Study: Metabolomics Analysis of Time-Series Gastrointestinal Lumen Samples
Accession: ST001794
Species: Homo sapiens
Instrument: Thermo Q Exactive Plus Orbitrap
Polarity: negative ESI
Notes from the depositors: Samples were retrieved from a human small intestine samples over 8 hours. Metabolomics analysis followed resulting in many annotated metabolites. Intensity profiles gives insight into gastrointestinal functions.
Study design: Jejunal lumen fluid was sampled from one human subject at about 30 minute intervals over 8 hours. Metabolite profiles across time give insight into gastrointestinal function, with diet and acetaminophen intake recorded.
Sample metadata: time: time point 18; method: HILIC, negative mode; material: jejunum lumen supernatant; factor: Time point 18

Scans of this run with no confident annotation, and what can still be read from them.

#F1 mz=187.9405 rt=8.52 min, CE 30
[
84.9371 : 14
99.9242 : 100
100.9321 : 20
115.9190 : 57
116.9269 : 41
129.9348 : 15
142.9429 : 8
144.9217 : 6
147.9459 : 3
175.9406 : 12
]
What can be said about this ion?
Reads as inorganic or metal-containing ion. Estimated probability 0.80.

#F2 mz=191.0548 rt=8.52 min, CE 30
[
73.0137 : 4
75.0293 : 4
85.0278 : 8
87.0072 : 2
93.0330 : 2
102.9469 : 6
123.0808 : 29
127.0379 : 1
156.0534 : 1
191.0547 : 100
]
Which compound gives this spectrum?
The ion is C7H11O6-.

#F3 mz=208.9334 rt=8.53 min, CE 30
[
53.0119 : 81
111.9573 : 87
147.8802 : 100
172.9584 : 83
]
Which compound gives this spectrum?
Reads as inorganic or metal-containing ion. Estimated probability 0.65.

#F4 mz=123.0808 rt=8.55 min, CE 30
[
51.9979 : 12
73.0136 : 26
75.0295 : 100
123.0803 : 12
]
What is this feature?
Tentative composition C8H11O-. Some main peaks are unassigned, so the spectrum may be mixed.

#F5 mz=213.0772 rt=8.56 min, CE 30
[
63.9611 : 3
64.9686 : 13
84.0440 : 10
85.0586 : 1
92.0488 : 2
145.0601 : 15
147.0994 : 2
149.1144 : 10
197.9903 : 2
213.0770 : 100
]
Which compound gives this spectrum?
By mass alone: 84.0440 C4H6NO-.

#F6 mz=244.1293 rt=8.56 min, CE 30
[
64.0314 : 4
115.0861 : 30 "C5H11N2O-"
127.0497 : 25 "C5H7N2O2-"
145.0605 : 5 "C5H9N2O3- loss of C5H9NO"
182.1283 : 60 "C9H16N3O- loss of CH2O3"
200.1396 : 14 "C9H18N3O2- loss of CO2"
208.1085 : 8
221.9977 : 4
226.1187 : 65 "C10H16N3O3- loss of H2O"
244.1292 : 100 "C10H18N3O4- (precursor)"
]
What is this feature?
Tentatively H-Val-Gln-OH, CC(C)C(N)C(=O)NC(CCC(N)=O)C(=O)O or a related isomer (C10H19N3O4, [M-H]-). Class: Carboxylic acids and derivatives. Estimated probability 0.68.
Structure candidates for C10H19N3O4 [M-H]-, most likely first: H-Val-Gln-OH, CC(C)C(N)C(=O)NC(CCC(N)=O)C(=O)O, p=0.68; other, p=0.32

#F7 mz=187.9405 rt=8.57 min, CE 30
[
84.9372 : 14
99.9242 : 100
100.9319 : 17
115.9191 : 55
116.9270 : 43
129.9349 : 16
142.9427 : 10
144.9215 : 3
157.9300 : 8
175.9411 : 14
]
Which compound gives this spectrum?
Reads as inorganic or metal-containing ion. Estimated probability 0.80.

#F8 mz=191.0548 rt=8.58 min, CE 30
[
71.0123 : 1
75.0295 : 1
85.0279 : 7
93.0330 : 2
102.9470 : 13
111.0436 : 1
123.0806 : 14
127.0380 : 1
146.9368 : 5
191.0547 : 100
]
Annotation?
The ion is C7H11O6-.

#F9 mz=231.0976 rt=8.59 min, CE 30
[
109.0159 : 3
113.0345 : 13 "C4H5N2O2-"
116.0700 : 100 "C5H10NO2-"
126.0541 : 4 "C6H8NO2-"
131.1169 : 2
169.0972 : 15 "C8H13N2O2- loss of CH2O3"
172.1843 : 2
175.9418 : 3
196.0605 : 11 "C9H10NO4- loss of H2O + NH3"
213.0868 : 24 "C9H13N2O4- loss of H2O"
]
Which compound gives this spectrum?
Likely Aspartyl-Valine, CC(C)C(NC(=O)C(N)CC(=O)O)C(=O)O or a close isomer (C9H16N2O5, [M-H]-). Class: Carboxylic acids and derivatives. Estimated probability 0.80.
Structure candidates for C9H16N2O5 [M-H]-, most likely first: Aspartyl-Valine, CC(C)C(NC(=O)C(N)CC(=O)O)C(=O)O, p=0.80; other, p=0.20

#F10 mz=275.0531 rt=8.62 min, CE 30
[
59.0122 : 68 "C2H3O2-"
71.0123 : 72 "C3H3O2-"
89.0227 : 98 "C3H5O3-"
101.0227 : 100 "C4H5O3-"
119.0334 : 17 "C4H7O4-"
131.0330 : 19 "C5H7O4-"
146.0902 : 8
149.0433 : 65 "C5H9O5-"
239.0747 : 15 "C8H15O8- loss of HCl"
]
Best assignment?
Tentative composition C8H16ClO8-. Estimated probability 0.52.
Structure candidates for C8H16O8 [M+Cl]-, most likely first: OCC(O)C(O)C1OC(O)(CO)C(O)C1O, p=0.30; OCC(O)C1OC(O)C(O)(CO)C(O)C1O, p=0.04; glycero-galacto-Octulose, OCC(O)C1OC(O)(CO)C(O)C(O)C1O, p=0.03; other, p=0.63

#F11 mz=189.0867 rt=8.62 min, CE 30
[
88.0388 : 82 "C3H6NO2-"
100.9243 : 15
101.0705 : 4
116.9192 : 6
117.9270 : 5
145.0603 : 100 "C5H9N2O3- loss of C2H4O"
]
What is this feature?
Tentatively H-thr-ala-oh, CC(NC(=O)C(N)C(C)O)C(=O)O or a related isomer (C7H14N2O4, [M-H]-). Class: Carboxylic acids and derivatives. Estimated probability 0.57.
Structure candidates for C7H14N2O4 [M-H]-, most likely first: H-thr-ala-oh, CC(NC(=O)C(N)C(C)O)C(=O)O, p=0.57; other, p=0.43

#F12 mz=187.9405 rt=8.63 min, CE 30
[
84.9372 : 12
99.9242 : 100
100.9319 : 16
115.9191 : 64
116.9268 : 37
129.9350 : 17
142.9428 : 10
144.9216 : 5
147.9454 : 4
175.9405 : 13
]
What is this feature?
Reads as inorganic or metal-containing ion. Estimated probability 0.80.

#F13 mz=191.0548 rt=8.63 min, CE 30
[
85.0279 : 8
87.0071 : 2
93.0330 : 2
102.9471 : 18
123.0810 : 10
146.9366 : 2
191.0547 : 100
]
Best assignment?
The ion is C7H11O6-. A better scan would help confirm this.

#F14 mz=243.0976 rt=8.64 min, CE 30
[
113.0701 : 8 "C5H9N2O-"
114.0544 : 74 "C5H8NO2-"
128.0339 : 8 "C5H6NO3-"
146.9598 : 17
155.1175 : 8 "C8H15N2O- loss of C2O4"
174.9537 : 7
181.0970 : 20 "C9H13N2O2- loss of CH2O3"
199.1076 : 45 "C9H15N2O3- loss of CO2"
225.0868 : 29 "C10H13N2O4- loss of H2O"
243.0972 : 100 "C10H15N2O5- (precursor)"
]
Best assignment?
Tentatively Prolylglutamic acid, O=C(O)CCC(NC(=O)C1CCCN1)C(=O)O or a related isomer (C10H16N2O5, [M-H]-). Class: Carboxylic acids and derivatives. Estimated probability 0.58.
Structure candidates for C10H16N2O5 [M-H]-, most likely first: Prolylglutamic acid, O=C(O)CCC(NC(=O)C1CCCN1)C(=O)O, p=0.58; other, p=0.42

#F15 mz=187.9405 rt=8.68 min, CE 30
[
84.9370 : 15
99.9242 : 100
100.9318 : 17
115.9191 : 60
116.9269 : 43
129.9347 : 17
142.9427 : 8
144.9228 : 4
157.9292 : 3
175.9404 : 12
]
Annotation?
Reads as inorganic or metal-containing ion. Estimated probability 0.80.

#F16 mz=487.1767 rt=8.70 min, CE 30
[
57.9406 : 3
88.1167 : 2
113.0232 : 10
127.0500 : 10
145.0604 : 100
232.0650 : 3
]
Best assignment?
By mass alone: 113.0232 C5H5O3-. Tentative formulas, best first: C17H31N2O14- (score 0.29, explains 85%).

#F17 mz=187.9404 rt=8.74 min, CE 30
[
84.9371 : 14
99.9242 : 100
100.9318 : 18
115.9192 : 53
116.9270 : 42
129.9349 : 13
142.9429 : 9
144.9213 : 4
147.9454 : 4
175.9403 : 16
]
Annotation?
Reads as inorganic or metal-containing ion. Estimated probability 0.80.

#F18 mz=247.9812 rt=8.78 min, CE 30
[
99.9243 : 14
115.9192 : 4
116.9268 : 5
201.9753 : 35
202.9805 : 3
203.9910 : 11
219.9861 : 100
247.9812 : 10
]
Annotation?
Probably not a sample metabolite as such: iron adduct ion, FeCH10N3O8-. Estimated probability 0.60.

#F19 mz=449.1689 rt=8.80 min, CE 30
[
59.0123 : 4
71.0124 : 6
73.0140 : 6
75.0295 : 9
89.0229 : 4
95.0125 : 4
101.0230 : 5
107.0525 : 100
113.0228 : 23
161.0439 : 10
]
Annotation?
By mass alone: 113.0228 C5H5O3-, 71.0124 C3H3O2-. Tentative formulas, best first: C17H29N4O8S- (score 0.31, explains 100%).

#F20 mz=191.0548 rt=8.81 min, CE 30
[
57.0328 : 1
85.0280 : 9 "C4H5O2-"
87.0070 : 3 "C3H3O3-"
93.0331 : 1 "C6H5O- loss of CH6O5"
102.9473 : 3
111.0072 : 4 "C5H3O3- loss of C2H8O3"
111.0431 : 1 "C6H7O2- loss of CH4O4"
127.0386 : 3 "C6H7O3- loss of CH2O2 + H2O"
147.0643 : 1 "C6H11O4- loss of CO2"
191.0547 : 100 "C7H11O6- (precursor)"
]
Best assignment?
Likely Quinic acid, O=C(O)C1(O)CC(O)C(O)C(O)C1 or a close isomer (C7H12O6, [M-H]-). Class: Organooxygen compounds. Estimated probability 0.77.
Structure candidates for C7H12O6 [M-H]-, most likely first: Quinic acid, O=C(O)C1(O)CC(O)C(O)C(O)C1, p=0.40; 2,4,5-trihydroxy-6-methyloxane-2-carboxylic acid, CC1OC(O)(C(=O)O)CC(O)C1O, p=0.05; other, p=0.55

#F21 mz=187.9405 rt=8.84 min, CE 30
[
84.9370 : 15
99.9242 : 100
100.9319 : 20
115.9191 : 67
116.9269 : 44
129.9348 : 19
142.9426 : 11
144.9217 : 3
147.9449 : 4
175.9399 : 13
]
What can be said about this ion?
Reads as inorganic or metal-containing ion. Estimated probability 0.80.

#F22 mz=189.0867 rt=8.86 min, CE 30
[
74.0232 : 13 "C2H4NO2-"
99.9242 : 7
100.9245 : 23
101.0705 : 32 "C4H9N2O- loss of C3H4O3"
115.9198 : 6
116.9192 : 8
117.9270 : 6
131.0443 : 25 "C4H7N2O3- loss of C3H6O"
145.0602 : 100 "C5H9N2O3- loss of C2H4O"
189.0876 : 8 "C7H13N2O4- (precursor)"
]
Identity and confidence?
Tentatively alanyl-threonine, CC(N)C(=O)NC(C(=O)O)C(C)O or a related isomer (C7H14N2O4, [M-H]-). Class: Carboxylic acids and derivatives. Estimated probability 0.65.
Structure candidates for C7H14N2O4 [M-H]-, most likely first: alanyl-threonine, CC(N)C(=O)NC(C(=O)O)C(C)O, p=0.65; other, p=0.35

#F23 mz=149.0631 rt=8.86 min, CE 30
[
76.9142 : 2
105.0733 : 100 "C5H13S- loss of CO2"
129.0404 : 3
130.0462 : 22
131.0527 : 22 "C6H11OS- loss of H2O"
149.0632 : 24 "C6H13O2S- (precursor)"
]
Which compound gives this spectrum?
Tentative composition C6H13O2S-. A better scan would help confirm this. Estimated probability 0.75.

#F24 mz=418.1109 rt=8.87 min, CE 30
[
59.0125 : 16 "C2H3O2-"
71.0123 : 11 "C3H3O2-"
73.0280 : 21 "C3H5O2-"
100.0387 : 42 "C4H6NO2-"
101.0227 : 78 "C4H5O3-"
119.0334 : 40 "C4H7O4-"
161.0441 : 53 "C6H9O5-"
202.0719 : 12
220.0815 : 13 "C8H14NO6-"
262.0925 : 100
]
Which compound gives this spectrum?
Ion C14H25ClNO11-, likely [M+Cl]- of C14H25NO11; structure open. Class: Organooxygen compounds. Estimated probability 0.93.
Structure candidates for C14H25NO11 [M+Cl]-, most likely first: beta-GalNAc-(1->4)-Gal, CC(=O)NC1C(OC2C(CO)OC(O)C(O)C2O)OC(CO)C(O)C1O, p=0.20; beta-GlcpNAc-(1->6)-Galp, CC(=O)NC1C(OCC2OC(O)C(O)C(O)C2O)OC(CO)C(O)C1O, p=0.16; beta-GalpNAc-(1->2)-Galp, CC(=O)NC1C(OC2C(O)OC(CO)C(O)C2O)OC(CO)C(O)C1O, p=0.06; CC(=O)NC1C(OC(C(O)CO)C(O)C(O)C=O)OC(CO)C(O)C1O, p=0.03; other, p=0.55

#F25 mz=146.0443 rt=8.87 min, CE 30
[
102.0544 : 100 "C4H8NO2- loss of CO2"
113.0115 : 3
128.0338 : 48 "C5H6NO3- loss of H2O"
146.0444 : 23 "C5H8NO4- (precursor)"
]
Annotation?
Ion C5H8NO4-, likely [M-H]- of C5H9NO4; structure open. A better scan would help confirm this. Estimated probability 0.90.
Structure candidates for C5H9NO4 [M-H]-, most likely first: glutamic acid, NC(CCC(=O)O)C(=O)O, p=0.19; threo-beta-Methylaspartic acid, CC(C(=O)O)C(N)C(=O)O, p=0.06; 3-Aminopentanedioic acid, NC(CC(=O)O)CC(=O)O, p=0.03; other, p=0.72

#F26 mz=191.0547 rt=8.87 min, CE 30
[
85.0279 : 14 "C4H5O2-"
87.0073 : 10 "C3H3O3-"
102.9473 : 7
111.0071 : 25 "C5H3O3- loss of C2H8O3"
127.0381 : 2 "C6H7O3- loss of CH2O2 + H2O"
129.0181 : 3 "C5H5O4- loss of C2H6O2"
178.8830 : 1
191.0548 : 100 "C7H11O6- (precursor)"
]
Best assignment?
Likely Quinic acid, O=C(O)C1(O)CC(O)C(O)C(O)C1 or a close isomer (C7H12O6, [M-H]-). Class: Organooxygen compounds. Estimated probability 0.83.
Structure candidates for C7H12O6 [M-H]-, most likely first: Quinic acid, O=C(O)C1(O)CC(O)C(O)C(O)C1, p=0.46; other, p=0.54

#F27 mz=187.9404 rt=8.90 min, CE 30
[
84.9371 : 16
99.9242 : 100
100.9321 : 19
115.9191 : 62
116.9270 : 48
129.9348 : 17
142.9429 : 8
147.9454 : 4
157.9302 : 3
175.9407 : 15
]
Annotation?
Reads as inorganic or metal-containing ion. Estimated probability 0.80.

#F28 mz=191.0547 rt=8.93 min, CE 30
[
85.0280 : 15 "C4H5O2-"
87.0070 : 12 "C3H3O3-"
93.0330 : 2 "C6H5O- loss of CH6O5"
102.9472 : 5
111.0072 : 21 "C5H3O3- loss of C2H8O3"
127.0378 : 2 "C6H7O3- loss of CH2O2 + H2O"
145.8886 : 1
173.0437 : 2 "C7H9O5- loss of H2O"
191.0548 : 100 "C7H11O6- (precursor)"
]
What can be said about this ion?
Likely Quinic acid, O=C(O)C1(O)CC(O)C(O)C(O)C1 or a close isomer (C7H12O6, [M-H]-). Class: Organooxygen compounds. Estimated probability 0.78.
Structure candidates for C7H12O6 [M-H]-, most likely first: Quinic acid, O=C(O)C1(O)CC(O)C(O)C(O)C1, p=0.41; 2,4,5-trihydroxy-6-methyloxane-2-carboxylic acid, CC1OC(O)(C(=O)O)CC(O)C1O, p=0.05; other, p=0.54

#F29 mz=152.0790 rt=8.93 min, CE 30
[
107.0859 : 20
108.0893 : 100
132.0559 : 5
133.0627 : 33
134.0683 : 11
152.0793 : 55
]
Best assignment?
Neutral losses: CO2 to 108.0893.

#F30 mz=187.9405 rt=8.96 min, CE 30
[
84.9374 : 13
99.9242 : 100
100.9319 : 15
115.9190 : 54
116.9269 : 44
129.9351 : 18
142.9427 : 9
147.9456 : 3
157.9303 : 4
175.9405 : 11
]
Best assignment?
Reads as inorganic or metal-containing ion. Estimated probability 0.80.

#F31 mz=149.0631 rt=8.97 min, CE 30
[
63.9203 : 6
105.0731 : 100 "C5H13S- loss of CO2"
130.0466 : 19
131.0527 : 9
145.8803 : 5
149.0636 : 27 "C6H13O2S- (precursor)"
]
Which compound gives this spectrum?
Tentative composition C6H13O2S-. A better scan would help confirm this. Estimated probability 0.75.

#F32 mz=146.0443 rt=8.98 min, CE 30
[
57.0776 : 11
102.0548 : 100 "C4H8NO2- loss of CO2"
113.9241 : 15
128.0335 : 31 "C5H6NO3- loss of H2O"
]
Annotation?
Ion C5H8NO4-, likely [M-H]- of C5H9NO4; structure open. A better scan would help confirm this. Estimated probability 0.91.
Structure candidates for C5H9NO4 [M-H]-, most likely first: glutamic acid, NC(CCC(=O)O)C(=O)O, p=0.37; threo-beta-Methylaspartic acid, CC(C(=O)O)C(N)C(=O)O, p=0.11; other, p=0.52

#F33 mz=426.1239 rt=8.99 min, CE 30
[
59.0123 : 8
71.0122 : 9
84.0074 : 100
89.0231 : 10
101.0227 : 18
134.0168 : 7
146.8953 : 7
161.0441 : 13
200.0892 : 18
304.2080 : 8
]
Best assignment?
By mass alone: 101.0227 C4H5O3-, 89.0231 C3H5O3-, 84.0074 C3H2NO2-, 71.0122 C3H3O2-, 59.0123 C2H3O2-.

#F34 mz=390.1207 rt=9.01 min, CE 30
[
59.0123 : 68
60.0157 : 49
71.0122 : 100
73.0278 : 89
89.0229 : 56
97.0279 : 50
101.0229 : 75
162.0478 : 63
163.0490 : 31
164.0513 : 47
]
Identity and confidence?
By mass alone: 101.0229 C4H5O3-, 89.0229 C3H5O3-, 73.0278 C3H5O2-, 71.0122 C3H3O2-, 59.0123 C2H3O2-.
